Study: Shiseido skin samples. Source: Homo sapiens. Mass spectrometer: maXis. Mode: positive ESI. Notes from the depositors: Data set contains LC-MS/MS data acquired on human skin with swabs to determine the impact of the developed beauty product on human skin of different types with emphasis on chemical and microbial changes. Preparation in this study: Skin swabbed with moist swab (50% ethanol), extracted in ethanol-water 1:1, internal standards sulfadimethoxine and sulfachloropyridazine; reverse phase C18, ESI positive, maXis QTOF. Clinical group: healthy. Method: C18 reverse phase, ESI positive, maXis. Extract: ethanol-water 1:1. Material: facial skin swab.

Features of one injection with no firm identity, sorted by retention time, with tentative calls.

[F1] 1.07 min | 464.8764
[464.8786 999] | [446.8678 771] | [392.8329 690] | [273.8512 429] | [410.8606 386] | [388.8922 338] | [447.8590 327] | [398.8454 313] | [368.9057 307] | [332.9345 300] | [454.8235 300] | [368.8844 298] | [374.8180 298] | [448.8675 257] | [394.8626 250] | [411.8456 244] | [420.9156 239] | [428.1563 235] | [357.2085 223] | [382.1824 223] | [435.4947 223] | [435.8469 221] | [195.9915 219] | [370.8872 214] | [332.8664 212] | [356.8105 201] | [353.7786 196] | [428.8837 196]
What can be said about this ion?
Neutral losses: H2O to 446.8678. No formula scored well. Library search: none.

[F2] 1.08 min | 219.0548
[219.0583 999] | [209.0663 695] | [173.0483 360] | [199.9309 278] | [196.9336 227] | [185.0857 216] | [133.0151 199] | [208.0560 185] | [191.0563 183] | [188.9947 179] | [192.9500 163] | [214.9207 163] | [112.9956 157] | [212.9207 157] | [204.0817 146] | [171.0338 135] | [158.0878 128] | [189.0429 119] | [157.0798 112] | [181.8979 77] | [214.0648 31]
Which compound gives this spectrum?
Probably not a sample metabolite as such: calcium adduct ion, CaC7H15O5+. A better scan would help confirm this.

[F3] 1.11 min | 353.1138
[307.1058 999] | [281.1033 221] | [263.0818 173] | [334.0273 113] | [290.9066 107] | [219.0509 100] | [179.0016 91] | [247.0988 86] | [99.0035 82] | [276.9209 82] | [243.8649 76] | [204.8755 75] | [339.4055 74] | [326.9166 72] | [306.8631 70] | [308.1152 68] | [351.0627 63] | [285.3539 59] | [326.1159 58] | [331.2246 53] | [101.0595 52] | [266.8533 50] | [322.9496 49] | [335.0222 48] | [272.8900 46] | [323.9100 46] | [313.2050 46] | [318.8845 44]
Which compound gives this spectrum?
Tentative composition C19H17N2O5+.
Assigned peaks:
- m/z 307.1058 C18H15N2O3+ (CH2O2 lost)
- m/z 263.0818 C16H11N2O2+ (C3H6O3 lost)
- m/z 101.0595 C5H9O2+

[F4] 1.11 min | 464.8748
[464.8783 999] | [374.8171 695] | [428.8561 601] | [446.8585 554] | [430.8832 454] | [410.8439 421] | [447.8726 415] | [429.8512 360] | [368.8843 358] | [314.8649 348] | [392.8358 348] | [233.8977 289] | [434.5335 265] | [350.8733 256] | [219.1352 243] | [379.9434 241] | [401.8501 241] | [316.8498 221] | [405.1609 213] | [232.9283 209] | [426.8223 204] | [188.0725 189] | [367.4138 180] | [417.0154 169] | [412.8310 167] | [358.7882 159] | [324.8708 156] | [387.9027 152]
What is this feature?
Neutral losses: 2 H2O to 428.8561, 3 H2O to 410.8439. No formula scored well. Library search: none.

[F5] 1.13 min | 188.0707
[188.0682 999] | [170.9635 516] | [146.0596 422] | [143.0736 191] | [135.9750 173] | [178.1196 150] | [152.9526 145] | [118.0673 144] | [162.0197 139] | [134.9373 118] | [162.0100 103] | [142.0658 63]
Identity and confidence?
Neutral losses: C2H2O to 146.0596, CH2O2 to 142.0658. No formula scored well. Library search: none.

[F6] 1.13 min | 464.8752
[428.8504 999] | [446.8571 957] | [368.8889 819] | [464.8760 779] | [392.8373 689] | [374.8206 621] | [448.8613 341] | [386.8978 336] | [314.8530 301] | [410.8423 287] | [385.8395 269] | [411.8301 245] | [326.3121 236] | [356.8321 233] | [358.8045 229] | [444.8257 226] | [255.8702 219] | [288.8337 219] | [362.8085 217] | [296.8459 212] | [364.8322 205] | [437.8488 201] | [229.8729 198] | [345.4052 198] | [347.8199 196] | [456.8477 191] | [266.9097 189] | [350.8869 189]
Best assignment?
Neutral losses: 2 H2O to 428.8504, 3 H2O to 410.8423. No formula scored well. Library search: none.

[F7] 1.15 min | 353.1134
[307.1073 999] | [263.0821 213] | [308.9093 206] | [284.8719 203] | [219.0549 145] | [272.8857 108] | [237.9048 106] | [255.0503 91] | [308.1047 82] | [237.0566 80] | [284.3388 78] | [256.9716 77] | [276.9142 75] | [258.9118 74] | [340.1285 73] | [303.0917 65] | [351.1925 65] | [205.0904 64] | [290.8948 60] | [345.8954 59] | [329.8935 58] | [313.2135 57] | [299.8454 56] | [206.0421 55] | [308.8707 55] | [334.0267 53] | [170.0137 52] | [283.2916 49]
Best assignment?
Tentative composition C19H17N2O5+.
Assigned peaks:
- m/z 307.1073 C18H15N2O3+ (CH2O2 lost)
- m/z 263.0821 C16H11N2O2+ (C3H6O3 lost)
- m/z 237.0566 C15H9O3+

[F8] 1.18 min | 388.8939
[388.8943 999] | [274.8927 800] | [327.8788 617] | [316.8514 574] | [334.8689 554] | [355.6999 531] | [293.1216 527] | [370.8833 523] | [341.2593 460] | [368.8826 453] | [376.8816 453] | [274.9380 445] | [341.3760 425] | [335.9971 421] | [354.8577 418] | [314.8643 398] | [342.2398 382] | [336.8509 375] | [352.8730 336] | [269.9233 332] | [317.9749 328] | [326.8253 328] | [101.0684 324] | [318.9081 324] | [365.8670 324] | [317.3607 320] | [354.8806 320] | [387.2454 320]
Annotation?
Neutral losses: H2O to 370.8833, 2 H2O to 352.8730. No formula scored well. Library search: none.

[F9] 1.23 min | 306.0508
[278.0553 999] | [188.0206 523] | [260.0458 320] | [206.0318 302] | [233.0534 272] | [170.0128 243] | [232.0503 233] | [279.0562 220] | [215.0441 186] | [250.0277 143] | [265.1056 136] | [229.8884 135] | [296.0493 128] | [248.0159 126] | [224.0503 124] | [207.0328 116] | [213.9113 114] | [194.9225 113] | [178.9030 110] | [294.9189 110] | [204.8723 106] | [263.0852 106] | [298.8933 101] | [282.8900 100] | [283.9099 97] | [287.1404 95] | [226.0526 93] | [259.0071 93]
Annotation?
Neutral losses: CO to 278.0553, CH2O2 to 260.0458, C2H2O3 to 232.0503. No formula scored well. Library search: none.

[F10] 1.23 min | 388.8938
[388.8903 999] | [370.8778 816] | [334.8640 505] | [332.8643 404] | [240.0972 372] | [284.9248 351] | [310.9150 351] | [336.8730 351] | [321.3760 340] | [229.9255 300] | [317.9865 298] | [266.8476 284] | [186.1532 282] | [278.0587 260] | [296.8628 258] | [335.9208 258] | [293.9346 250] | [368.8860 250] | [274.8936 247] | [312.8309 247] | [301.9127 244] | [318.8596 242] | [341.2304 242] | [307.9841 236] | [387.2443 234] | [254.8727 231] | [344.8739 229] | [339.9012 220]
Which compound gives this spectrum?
Neutral losses: HF to 368.8860, 3 H2O to 334.8640. No formula scored well. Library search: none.

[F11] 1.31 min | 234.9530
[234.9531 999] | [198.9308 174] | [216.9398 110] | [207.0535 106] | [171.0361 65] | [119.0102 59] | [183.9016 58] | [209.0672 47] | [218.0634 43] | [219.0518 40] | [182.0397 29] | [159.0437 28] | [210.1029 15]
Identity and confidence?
Reads as inorganic or metal-containing ion. A better scan would help confirm this.

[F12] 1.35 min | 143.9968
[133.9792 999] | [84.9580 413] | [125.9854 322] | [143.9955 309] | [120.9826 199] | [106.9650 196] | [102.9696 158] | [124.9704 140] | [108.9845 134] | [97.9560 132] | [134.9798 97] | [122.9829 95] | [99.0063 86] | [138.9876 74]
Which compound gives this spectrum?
Reads as inorganic or metal-containing ion.

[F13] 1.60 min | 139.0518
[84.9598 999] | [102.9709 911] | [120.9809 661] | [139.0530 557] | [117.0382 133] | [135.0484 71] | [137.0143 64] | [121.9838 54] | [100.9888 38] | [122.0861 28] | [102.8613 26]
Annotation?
Reads as inorganic or metal-containing ion.

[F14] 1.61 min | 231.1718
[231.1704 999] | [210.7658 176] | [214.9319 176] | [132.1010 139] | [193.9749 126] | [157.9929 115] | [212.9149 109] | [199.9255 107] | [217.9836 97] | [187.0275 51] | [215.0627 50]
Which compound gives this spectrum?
Tentative composition C11H23N2O3+. A better scan would help confirm this.

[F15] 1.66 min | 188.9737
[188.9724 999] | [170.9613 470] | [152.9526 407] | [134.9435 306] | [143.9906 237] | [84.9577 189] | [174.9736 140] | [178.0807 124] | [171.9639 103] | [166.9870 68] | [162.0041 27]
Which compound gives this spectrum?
Reads as inorganic or metal-containing ion. A better scan would help confirm this.

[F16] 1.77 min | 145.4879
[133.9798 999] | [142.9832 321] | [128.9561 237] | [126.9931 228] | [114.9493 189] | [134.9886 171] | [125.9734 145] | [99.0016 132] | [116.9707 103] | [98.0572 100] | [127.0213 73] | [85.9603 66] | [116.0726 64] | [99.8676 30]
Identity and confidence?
Reads as inorganic or metal-containing ion. A better scan would help confirm this.

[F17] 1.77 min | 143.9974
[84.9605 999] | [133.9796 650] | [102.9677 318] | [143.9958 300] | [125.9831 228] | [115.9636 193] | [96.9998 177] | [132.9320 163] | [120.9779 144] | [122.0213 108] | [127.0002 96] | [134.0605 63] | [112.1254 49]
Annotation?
Reads as inorganic or metal-containing ion.

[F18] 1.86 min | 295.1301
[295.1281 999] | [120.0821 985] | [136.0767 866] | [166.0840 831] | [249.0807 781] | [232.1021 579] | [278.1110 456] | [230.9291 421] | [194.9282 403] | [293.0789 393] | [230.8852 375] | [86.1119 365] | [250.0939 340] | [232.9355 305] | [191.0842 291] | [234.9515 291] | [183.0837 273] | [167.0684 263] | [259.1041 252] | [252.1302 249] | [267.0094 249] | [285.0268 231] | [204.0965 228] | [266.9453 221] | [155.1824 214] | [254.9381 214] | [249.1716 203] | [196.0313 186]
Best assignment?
Composition C14H19N2O5+; not identified further. A better scan would help confirm this. Much of the strong signal is not assigned to this ion.

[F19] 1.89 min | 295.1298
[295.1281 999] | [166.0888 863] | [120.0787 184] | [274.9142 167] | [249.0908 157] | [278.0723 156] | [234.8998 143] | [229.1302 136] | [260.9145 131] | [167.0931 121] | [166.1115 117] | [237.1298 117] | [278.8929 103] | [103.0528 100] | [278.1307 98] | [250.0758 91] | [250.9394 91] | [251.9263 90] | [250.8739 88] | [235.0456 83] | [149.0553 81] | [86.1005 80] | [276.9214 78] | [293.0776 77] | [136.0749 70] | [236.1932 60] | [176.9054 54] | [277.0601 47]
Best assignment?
Composition C14H19N2O5+; not identified further. A better scan would help confirm this.
